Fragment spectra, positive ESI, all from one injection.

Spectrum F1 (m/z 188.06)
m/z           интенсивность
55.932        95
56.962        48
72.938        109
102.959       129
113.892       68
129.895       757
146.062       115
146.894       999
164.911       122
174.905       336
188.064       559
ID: Reads as inorganic or metal-containing ion. tR 3.2 min.

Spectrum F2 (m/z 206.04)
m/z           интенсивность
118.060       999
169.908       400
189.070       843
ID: Reads as siloxane background ion. This scan alone may not settle the call. tR 3.2 min.

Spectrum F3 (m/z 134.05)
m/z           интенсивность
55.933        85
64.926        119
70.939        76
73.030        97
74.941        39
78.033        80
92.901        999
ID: Reads as inorganic or metal-containing ion. tR 3.2 min.

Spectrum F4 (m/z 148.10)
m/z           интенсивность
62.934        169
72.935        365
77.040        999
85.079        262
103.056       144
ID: Reads as inorganic or metal-containing ion. This scan alone may not settle the call. tR 3.2 min.

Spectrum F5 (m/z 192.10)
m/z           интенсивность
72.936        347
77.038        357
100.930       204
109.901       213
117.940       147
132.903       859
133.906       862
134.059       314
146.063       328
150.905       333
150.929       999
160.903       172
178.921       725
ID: Reads as inorganic or metal-containing ion. tR 3.2 min.

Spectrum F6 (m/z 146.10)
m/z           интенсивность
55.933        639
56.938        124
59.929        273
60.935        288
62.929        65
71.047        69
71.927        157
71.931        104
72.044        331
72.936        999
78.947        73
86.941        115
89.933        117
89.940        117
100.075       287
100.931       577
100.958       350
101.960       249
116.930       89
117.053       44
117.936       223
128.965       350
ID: Reads as inorganic or metal-containing ion. tR 3.2 min.

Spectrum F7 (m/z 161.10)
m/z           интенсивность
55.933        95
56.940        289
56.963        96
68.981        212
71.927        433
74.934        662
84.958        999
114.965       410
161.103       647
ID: Reads as inorganic or metal-containing ion. This scan alone may not settle the call. tR 3.2 min.

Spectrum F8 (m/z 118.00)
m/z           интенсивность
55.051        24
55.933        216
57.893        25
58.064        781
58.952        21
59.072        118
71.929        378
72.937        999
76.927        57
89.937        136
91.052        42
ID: Reads as inorganic or metal-containing ion. tR 3.2 min.

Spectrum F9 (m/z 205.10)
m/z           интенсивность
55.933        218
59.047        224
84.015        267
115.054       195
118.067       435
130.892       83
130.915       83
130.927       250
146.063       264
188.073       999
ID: Reads as inorganic or metal-containing ion. This scan alone may not settle the call. tR 3.2 min.

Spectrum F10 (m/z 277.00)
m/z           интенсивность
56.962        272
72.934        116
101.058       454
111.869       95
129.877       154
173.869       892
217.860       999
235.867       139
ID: Reads as inorganic or metal-containing ion. tR 3.2 min.

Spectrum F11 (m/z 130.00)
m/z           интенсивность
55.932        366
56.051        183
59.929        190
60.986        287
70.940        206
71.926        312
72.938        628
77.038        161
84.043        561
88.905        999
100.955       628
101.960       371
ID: Reads as inorganic or metal-containing ion. tR 3.2 min.

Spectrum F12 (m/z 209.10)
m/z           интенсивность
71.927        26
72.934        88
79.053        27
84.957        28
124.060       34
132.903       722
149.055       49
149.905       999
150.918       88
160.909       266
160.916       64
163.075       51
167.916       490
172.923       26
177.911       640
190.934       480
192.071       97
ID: Reads as inorganic or metal-containing ion. tR 3.2 min.

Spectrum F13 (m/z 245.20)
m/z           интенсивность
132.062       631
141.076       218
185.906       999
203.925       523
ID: Reads as inorganic or metal-containing ion. This scan alone may not settle the call. tR 3.2 min.

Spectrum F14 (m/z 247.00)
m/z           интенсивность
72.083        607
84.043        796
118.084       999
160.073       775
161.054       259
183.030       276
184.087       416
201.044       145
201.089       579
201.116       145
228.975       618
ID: Reads as inorganic or metal-containing ion. This scan alone may not settle the call. tR 3.2 min.

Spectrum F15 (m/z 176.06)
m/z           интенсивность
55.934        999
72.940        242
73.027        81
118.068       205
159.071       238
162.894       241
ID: Reads as inorganic or metal-containing ion. This scan alone may not settle the call. tR 3.2 min.

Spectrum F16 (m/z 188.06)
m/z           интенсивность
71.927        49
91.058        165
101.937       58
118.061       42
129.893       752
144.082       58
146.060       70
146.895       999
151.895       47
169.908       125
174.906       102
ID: Reads as inorganic or metal-containing ion. This scan alone may not settle the call. tR 3.2 min.

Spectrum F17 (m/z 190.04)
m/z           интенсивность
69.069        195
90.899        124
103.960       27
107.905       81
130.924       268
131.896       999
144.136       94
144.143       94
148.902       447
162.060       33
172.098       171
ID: Reads as inorganic or metal-containing ion. tR 3.2 min.

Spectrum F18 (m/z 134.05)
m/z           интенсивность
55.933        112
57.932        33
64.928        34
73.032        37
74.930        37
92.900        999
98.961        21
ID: Reads as inorganic or metal-containing ion. tR 3.2 min.

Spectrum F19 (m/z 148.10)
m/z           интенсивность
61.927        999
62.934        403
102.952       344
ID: Reads as inorganic or metal-containing ion. tR 3.2 min.

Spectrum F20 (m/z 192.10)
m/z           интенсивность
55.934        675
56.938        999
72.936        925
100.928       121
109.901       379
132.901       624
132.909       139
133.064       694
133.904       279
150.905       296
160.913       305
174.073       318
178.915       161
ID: Reads as inorganic or metal-containing ion. This scan alone may not settle the call. tR 3.2 min.

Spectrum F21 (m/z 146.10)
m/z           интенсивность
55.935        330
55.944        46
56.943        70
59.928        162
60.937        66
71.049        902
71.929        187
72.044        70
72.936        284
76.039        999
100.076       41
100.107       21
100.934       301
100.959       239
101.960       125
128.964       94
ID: Reads as inorganic or metal-containing ion. This scan alone may not settle the call. tR 3.2 min.

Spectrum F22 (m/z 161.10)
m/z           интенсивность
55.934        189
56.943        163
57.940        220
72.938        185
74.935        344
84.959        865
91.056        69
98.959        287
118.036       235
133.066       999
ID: Reads as inorganic or metal-containing ion. This scan alone may not settle the call. The spectrum may be mixed. tR 3.2 min.

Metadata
Species: Mus musculus
Instrument: ABI Sciex 5600 TripleTOF
Treatment: PCB126
Material: serum
Genotype: wild type
This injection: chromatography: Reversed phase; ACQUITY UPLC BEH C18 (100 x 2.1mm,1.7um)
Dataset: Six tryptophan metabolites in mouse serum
